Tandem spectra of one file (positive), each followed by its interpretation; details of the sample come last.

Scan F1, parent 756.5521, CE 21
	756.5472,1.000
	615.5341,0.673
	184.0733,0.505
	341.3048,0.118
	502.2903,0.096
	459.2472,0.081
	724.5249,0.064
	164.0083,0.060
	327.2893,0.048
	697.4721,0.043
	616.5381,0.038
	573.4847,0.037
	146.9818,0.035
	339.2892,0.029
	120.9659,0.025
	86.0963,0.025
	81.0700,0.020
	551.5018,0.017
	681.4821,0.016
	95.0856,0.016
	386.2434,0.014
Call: Mass differences fit C2H8NO4P to 615.5341. Formula candidates: C40H80NNaO8P+ (89% of fragment height). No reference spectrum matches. Eluted at 7.7 min.

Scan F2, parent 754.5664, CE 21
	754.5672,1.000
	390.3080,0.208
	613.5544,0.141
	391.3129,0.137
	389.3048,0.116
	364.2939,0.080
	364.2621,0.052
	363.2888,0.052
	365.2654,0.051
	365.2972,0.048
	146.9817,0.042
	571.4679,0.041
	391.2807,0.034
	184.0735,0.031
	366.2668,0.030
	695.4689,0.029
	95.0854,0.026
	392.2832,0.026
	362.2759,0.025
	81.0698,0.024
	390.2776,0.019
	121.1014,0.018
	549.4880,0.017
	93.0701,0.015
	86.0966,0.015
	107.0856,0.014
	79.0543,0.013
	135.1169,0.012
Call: No formula scored well. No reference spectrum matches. Eluted at 7.8 min.

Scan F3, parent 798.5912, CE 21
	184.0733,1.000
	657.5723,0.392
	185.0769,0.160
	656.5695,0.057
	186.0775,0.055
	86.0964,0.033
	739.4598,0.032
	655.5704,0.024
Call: Best ion formula, uncertain: C45H83NO8P+. Likely class: Glycerophospholipids. What was isolated is the M+2 isotope of that ion. Estimated probability 0.89. Eluted at 8.0 min.

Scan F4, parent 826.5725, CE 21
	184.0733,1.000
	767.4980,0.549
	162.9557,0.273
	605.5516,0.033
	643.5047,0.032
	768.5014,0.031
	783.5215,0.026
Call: Likely the lipid PC 36:1 (C44H86NO8P, [M+K]+). Another ion of the same compound would help confirm this. Estimated probability 0.88. Eluted at 8.0 min.
Peak formulas, by exact mass: m/z 767.4980 C41H77KO8P+; m/z 162.9557 C2H5KO4P+

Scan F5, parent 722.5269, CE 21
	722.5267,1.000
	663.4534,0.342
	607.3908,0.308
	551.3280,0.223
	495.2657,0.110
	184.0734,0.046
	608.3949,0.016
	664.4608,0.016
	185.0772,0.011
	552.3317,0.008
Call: Mass differences fit C3H9N to 663.4534. Formula candidates: C45H73NO4P+ (86% of fragment height). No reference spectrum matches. Eluted at 8.1 min.

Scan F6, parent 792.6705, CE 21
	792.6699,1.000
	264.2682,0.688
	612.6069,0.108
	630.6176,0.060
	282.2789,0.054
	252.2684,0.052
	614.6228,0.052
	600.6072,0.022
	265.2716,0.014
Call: Likely the lipid HexCer 42:2;O2 (C48H91NO8, [M+H-H2O]+). Estimated probability 0.82. Eluted at 8.3 min.
Peak formulas, by exact mass: m/z 792.6699 C48H90NO7+ precursor; m/z 630.6176 C42H80NO2+; m/z 614.6228 C42H80NO+; m/z 612.6069 C42H78NO+; m/z 282.2789 C18H36NO+; m/z 264.2682 C18H34N+; m/z 252.2684 C17H34N+

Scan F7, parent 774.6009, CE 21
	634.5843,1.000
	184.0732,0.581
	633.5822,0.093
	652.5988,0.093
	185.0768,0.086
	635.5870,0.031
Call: The ion is C43H85NO8P+. Eluted at 8.4 min.

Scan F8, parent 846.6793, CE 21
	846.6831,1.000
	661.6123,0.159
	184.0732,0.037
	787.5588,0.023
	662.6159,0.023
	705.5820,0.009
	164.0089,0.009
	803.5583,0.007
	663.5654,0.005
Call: Best ion formula, uncertain: C49H93NNaO8+. Estimated probability 0.50. Eluted at 8.5 min.
Peak formulas, by exact mass: m/z 846.6831 C49H93NNaO8+ precursor; m/z 705.5820 C47H77O4+

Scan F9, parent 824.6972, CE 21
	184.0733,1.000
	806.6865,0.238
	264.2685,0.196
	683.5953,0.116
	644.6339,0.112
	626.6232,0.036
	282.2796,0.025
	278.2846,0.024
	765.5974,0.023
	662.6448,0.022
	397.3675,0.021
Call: No formula scored well. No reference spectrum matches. The spectrum may be mixed. Eluted at 8.5 min.

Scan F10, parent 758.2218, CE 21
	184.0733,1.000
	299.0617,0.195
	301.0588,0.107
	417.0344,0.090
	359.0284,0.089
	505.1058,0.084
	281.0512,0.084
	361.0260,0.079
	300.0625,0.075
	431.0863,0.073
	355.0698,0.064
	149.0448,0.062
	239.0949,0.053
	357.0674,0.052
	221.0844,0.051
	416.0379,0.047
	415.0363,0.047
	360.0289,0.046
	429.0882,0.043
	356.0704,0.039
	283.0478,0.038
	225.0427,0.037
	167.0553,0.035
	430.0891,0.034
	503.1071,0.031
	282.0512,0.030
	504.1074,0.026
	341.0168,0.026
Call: Reads as siloxane background ion. A better scan would help confirm this. Estimated probability 0.93. Eluted at 8.5 min.

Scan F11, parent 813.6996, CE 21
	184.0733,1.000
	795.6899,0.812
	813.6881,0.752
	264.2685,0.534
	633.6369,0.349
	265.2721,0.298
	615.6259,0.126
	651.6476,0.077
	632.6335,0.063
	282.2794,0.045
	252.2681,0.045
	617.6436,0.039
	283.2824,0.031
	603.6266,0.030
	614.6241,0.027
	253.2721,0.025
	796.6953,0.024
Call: Mass differences fit H2O to 795.6899, C6H12O6 to 633.6369. No formula scored well. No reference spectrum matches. Eluted at 8.6 min.

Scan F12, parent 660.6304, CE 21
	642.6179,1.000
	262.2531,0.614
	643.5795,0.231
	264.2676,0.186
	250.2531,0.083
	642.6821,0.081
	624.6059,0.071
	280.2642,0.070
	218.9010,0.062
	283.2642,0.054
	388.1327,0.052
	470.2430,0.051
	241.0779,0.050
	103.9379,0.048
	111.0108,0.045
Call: Formula candidates: C43H82NO3+ (48% of fragment height). If right, neutral C43H81NO3, [M+H]+. Under C43H82NO3+: fragment formulas: 642.6179 C43H80NO2+, 624.6059 C43H78NO+, 280.2642 C18H34NO+, 264.2676 C18H34N+, 262.2531 C18H32N+, 250.2531 C17H32N+. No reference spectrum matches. Eluted at 8.8 min.

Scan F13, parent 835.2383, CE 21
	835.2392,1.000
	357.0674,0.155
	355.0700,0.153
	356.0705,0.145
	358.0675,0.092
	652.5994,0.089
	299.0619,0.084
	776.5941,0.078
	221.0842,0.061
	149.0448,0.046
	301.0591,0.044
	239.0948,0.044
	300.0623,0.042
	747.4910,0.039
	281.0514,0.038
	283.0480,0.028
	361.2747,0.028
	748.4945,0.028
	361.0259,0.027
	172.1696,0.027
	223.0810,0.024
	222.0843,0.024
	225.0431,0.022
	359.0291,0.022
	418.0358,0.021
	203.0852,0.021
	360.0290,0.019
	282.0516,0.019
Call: No formula scored well. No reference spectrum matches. Eluted at 8.9 min.

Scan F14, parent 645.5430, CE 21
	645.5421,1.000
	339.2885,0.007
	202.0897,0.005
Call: Best ion formula, uncertain: C39H74NaO5+. Eluted at 9.0 min.
Peak formulas, by exact mass: m/z 645.5421 C39H74NaO5+ precursor; m/z 339.2885 C21H39O3+

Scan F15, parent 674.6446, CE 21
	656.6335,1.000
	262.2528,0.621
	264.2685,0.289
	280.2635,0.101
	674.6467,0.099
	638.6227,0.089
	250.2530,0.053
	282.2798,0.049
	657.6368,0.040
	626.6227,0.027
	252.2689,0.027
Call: Tentatively the lipid Cer 44:3;O2 (C44H83NO3, [M+H]+). Estimated probability 0.53. Eluted at 9.0 min.
Peak formulas, by exact mass: m/z 674.6467 C44H84NO3+ precursor; m/z 656.6335 C44H82NO2+; m/z 638.6227 C44H80NO+; m/z 282.2798 C18H36NO+; m/z 280.2635 C18H34NO+; m/z 264.2685 C18H34N+; m/z 262.2528 C18H32N+; m/z 250.2530 C17H32N+

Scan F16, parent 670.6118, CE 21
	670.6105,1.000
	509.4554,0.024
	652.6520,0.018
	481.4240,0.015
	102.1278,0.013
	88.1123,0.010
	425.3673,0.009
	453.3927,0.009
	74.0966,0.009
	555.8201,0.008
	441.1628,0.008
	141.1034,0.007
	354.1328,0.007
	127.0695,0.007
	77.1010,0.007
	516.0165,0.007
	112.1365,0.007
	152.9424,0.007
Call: The ion is C42H81NNaO3+. Another ion of the same compound would help confirm this. Eluted at 9.0 min.

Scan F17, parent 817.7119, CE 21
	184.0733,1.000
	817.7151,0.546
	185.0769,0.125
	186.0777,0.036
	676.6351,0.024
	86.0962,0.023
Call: Likely formula C47H97N2O6P ([M+H]+, ion C47H98N2O6P+). Estimated probability 0.89. Eluted at 9.1 min.
Peak formulas, by exact mass: m/z 817.7151 C47H98N2O6P+ precursor; m/z 184.0733 C5H15NO4P+

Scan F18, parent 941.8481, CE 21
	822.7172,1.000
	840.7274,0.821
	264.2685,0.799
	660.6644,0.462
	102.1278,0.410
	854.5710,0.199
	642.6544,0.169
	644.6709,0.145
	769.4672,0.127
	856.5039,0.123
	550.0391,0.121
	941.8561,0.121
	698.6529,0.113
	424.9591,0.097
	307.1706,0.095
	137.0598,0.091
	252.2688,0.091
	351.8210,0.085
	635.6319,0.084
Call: Best ion formula, uncertain: C56H113N2O8+. Estimated probability 0.78. Eluted at 9.1 min.
Peak formulas, by exact mass: m/z 941.8561 C56H113N2O8+ precursor; m/z 840.7274 C50H98NO8+; m/z 660.6644 C44H86NO2+; m/z 644.6709 C44H86NO+; m/z 635.6319 C42H83O3+; m/z 264.2685 C18H34N+; m/z 252.2688 C17H34N+; m/z 137.0598 C8H9O2+; m/z 102.1278 C6H16N+

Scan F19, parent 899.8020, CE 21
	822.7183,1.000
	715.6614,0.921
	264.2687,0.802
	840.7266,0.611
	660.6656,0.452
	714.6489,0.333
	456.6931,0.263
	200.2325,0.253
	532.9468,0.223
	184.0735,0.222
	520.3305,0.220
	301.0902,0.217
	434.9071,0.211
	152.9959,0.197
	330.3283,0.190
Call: Best ion formula, uncertain: C53H107N2O8+. Estimated probability 0.51. Eluted at 9.1 min.
Peak formulas, by exact mass: m/z 840.7266 C50H98NO8+; m/z 822.7183 C50H96NO7+; m/z 660.6656 C44H86NO2+; m/z 330.3283 C24H42+•; m/z 264.2687 C18H34N+; m/z 184.0735 C9H12O4+•

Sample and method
Organism or sample type: Homo sapiens; human cytomegalovirus
Instrument: Thermo Orbitrap Exploris 240
Treatment: HCMV infection with vehicle (water)
Material: cultured primary fibroblast cells
Method: positive mode, reversed phase C18
Strain: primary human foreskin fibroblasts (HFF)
Time: 72 hours post infection
Sample: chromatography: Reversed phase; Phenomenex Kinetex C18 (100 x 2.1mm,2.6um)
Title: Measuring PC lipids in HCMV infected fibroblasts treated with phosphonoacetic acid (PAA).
